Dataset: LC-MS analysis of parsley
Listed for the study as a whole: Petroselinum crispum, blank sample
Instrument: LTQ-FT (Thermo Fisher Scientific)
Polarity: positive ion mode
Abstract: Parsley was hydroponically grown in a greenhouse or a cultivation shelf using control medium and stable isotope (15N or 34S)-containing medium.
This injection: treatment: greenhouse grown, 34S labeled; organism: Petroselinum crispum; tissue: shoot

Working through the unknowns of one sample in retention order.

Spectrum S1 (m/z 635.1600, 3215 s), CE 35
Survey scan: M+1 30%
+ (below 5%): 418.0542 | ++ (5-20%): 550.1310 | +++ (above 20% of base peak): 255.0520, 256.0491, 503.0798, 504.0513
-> The ion is C29H31O16+. This scan alone may not settle the call.

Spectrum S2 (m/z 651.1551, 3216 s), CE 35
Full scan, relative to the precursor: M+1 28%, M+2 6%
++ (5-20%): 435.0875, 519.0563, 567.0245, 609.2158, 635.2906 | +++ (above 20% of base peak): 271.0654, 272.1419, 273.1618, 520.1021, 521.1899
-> The ion is C29H31O17+. This scan alone may not settle the call. (p = 0.98).
Peak formulas, by exact mass: 271.0654 = C8H15O10+; 272.1419 = C17H20O3+•; 519.0563 = C26H15O12+; 520.1021 = C27H20O11+•

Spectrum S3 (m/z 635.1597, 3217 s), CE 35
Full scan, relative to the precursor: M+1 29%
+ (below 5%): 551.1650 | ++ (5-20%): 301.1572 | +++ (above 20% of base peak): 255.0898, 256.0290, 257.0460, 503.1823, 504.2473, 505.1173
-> The ion is C29H31O16+. This scan alone may not settle the call.

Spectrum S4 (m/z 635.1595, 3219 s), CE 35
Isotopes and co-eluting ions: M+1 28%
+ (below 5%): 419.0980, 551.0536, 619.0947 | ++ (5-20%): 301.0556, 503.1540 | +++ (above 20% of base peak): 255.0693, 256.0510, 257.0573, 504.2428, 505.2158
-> The ion is C29H31O16+. This scan alone may not settle the call.

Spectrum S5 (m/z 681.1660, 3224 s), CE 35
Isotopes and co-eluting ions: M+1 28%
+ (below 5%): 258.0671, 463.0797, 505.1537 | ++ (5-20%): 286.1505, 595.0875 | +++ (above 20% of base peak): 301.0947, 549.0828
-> The ion is C30H33O18+. This scan alone may not settle the call.

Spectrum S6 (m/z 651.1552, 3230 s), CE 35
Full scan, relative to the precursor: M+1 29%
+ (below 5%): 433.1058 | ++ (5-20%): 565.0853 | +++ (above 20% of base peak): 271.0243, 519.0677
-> The ion is C29H31O17+. This scan alone may not settle the call. (p = 0.98)

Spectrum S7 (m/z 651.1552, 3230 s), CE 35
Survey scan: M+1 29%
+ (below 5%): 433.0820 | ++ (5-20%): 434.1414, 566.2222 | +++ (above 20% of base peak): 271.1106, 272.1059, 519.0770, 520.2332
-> The ion is C29H31O17+. This scan alone may not settle the call.

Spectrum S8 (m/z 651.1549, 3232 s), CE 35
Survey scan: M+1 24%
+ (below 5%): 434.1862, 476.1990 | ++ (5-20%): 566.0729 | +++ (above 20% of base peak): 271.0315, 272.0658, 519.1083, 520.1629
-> The ion is C29H31O17+. This scan alone may not settle the call.

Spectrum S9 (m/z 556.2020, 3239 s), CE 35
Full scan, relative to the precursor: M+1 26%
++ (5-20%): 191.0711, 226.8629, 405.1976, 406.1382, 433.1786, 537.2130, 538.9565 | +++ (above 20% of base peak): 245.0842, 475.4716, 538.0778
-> Tentative composition C25H34NO13+. Some main peaks are unassigned, so the spectrum may be mixed.

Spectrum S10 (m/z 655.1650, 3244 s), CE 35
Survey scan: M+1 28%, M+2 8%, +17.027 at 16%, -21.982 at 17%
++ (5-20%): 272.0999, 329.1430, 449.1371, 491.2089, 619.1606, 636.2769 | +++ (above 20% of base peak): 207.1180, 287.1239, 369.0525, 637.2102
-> Tentative composition C32H31O15+. This scan alone may not settle the call. Some main peaks are unassigned, so the spectrum may be mixed.

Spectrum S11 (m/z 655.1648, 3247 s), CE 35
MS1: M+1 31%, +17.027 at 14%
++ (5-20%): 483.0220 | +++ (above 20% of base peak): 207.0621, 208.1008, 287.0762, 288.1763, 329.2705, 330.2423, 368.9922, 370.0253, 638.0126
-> Tentative composition C32H31O15+. This scan alone may not settle the call. Some main peaks are unassigned, so the spectrum may be mixed.

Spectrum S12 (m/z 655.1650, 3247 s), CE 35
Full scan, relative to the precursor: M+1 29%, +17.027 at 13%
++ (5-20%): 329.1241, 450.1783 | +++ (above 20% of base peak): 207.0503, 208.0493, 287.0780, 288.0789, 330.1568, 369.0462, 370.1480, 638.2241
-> Tentative composition C32H31O15+. This scan alone may not settle the call.

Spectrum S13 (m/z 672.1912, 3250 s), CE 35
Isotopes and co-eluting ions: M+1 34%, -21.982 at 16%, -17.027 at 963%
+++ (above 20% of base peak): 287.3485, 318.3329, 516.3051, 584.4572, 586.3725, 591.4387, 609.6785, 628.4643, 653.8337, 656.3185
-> Tentative composition C32H34NO15+. This ion alone may not settle the call. Some main peaks are unassigned, so the spectrum may be mixed.

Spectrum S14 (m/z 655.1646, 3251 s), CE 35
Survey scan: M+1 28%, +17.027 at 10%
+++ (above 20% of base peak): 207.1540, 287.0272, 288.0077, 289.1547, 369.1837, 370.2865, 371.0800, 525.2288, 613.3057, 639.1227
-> Tentative composition C32H31O15+. This scan alone may not settle the call. Some main peaks are unassigned, so the spectrum may be mixed.

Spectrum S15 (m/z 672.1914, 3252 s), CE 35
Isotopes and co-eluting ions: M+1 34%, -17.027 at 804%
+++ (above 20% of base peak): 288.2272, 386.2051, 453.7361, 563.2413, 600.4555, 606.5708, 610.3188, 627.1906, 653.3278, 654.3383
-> Tentative composition C32H34NO15+. This ion alone may not settle the call. Some main peaks are unassigned, so the spectrum may be mixed.

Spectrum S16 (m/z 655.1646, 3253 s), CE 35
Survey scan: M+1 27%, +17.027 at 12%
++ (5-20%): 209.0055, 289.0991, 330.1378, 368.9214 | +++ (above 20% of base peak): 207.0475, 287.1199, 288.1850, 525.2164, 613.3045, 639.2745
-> Tentative composition C32H31O15+. This scan alone may not settle the call. Some main peaks are unassigned, so the spectrum may be mixed.

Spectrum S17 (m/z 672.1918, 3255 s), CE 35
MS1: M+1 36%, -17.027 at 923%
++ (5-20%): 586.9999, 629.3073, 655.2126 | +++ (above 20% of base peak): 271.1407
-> Tentative composition C32H34NO15+. This ion alone may not settle the call. (p = 0.78).
Peak formulas, by exact mass: 271.1407 = C13H21NO5+•

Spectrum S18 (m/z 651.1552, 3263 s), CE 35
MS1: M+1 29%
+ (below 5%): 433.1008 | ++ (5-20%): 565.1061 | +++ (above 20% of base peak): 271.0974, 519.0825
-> The ion is C29H31O17+. This scan alone may not settle the call. (p = 0.98).
Peak formulas, by exact mass: 271.0974 = C16H15O4+

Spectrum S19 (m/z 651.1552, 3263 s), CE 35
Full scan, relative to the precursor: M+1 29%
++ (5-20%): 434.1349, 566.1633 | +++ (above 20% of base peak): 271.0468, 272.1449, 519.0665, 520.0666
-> The ion is C29H31O17+. This scan alone may not settle the call.

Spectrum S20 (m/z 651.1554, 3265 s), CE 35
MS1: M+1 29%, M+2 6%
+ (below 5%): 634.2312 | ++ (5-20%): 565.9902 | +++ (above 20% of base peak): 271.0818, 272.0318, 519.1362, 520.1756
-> The ion is C29H31O17+. This scan alone may not settle the call. (p = 0.98).
Peak formulas, by exact mass: 271.0818 = C12H15O7+; 272.0318 = C14H8O6+•; 519.1362 = C21H27O15+

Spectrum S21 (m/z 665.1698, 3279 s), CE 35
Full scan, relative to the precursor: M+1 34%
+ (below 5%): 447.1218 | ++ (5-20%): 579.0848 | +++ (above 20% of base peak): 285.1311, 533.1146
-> Tentative formulas, best first: C41H27F2N2O3S+ (90% of fragment height). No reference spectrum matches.

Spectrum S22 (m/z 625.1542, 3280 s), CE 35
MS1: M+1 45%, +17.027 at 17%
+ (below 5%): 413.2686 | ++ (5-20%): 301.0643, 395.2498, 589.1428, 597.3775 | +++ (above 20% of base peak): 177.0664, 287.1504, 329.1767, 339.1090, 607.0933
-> Tentative composition C31H29O14+. This scan alone may not settle the call.

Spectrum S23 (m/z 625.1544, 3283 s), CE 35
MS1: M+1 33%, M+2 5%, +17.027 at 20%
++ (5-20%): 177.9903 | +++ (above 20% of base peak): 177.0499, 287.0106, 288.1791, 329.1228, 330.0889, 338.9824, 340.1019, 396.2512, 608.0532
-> Tentative composition C31H29O14+. This scan alone may not settle the call. Some main peaks are unassigned, so the spectrum may be mixed.

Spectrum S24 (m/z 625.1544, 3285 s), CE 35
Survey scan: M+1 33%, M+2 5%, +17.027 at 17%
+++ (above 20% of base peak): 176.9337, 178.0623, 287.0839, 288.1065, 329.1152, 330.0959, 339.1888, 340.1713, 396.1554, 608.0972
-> Tentative composition C31H29O14+. This scan alone may not settle the call.

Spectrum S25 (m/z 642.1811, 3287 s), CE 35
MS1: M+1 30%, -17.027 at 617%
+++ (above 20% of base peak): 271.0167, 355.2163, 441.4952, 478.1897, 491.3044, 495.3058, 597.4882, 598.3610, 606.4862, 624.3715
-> Tentative composition C31H32NO14+. This ion alone may not settle the call. Some main peaks are unassigned, so the spectrum may be mixed.

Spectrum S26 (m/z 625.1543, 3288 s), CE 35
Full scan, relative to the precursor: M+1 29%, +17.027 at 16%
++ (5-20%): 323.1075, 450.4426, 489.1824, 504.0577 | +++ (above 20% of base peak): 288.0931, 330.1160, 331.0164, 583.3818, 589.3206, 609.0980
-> Tentative composition C31H29O14+. This scan alone may not settle the call. Some main peaks are unassigned, so the spectrum may be mixed.

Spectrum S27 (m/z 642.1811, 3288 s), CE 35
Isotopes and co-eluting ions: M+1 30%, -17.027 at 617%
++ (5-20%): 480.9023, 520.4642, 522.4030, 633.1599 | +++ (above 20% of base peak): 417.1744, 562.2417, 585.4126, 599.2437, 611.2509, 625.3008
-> Tentative composition C31H32NO14+. This ion alone may not settle the call. Some main peaks are unassigned, so the spectrum may be mixed.

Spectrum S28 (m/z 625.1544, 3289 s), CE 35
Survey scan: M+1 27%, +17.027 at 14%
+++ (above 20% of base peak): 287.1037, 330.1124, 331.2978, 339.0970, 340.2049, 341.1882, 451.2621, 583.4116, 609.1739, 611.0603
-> Tentative composition C31H29O14+. This scan alone may not settle the call. Some main peaks are unassigned, so the spectrum may be mixed.

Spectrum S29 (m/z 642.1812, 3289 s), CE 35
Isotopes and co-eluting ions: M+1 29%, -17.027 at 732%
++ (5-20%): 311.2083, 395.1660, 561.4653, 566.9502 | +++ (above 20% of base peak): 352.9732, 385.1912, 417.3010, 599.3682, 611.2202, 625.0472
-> Tentative composition C31H32NO14+. This ion alone may not settle the call. Some main peaks are unassigned, so the spectrum may be mixed.

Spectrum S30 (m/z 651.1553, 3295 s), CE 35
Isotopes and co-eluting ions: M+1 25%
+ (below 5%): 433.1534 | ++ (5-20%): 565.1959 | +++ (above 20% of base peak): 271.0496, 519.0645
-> The ion is C29H31O17+. This scan alone may not settle the call. Some main peaks are unassigned, so the spectrum may be mixed.

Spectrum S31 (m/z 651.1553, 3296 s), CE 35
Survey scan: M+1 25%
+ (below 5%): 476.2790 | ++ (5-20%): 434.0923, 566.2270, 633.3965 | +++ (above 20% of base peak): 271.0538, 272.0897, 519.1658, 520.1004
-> The ion is C29H31O17+. This scan alone may not settle the call. (p = 0.98).
Peak formulas, by exact mass: 272.0897 = C12H16O7+•; 520.1004 = C27H20O11+•

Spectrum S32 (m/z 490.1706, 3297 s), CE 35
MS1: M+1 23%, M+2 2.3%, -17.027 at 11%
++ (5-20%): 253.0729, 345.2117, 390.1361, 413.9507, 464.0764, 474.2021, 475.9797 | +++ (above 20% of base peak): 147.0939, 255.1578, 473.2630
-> Tentative composition C24H28NO10+. This scan alone may not settle the call. Some main peaks are unassigned, so the spectrum may be mixed.

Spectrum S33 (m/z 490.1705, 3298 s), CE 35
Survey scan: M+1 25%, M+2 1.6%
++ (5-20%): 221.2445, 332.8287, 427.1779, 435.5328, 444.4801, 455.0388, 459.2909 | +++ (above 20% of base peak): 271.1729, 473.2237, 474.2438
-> Tentative composition C24H28NO10+. This scan alone may not settle the call. Some main peaks are unassigned, so the spectrum may be mixed.

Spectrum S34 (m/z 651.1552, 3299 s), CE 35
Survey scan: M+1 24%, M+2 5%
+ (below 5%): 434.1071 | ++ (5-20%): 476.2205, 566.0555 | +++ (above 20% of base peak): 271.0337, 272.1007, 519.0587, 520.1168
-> The ion is C29H31O17+. This scan alone may not settle the call. Some main peaks are unassigned, so the spectrum may be mixed.
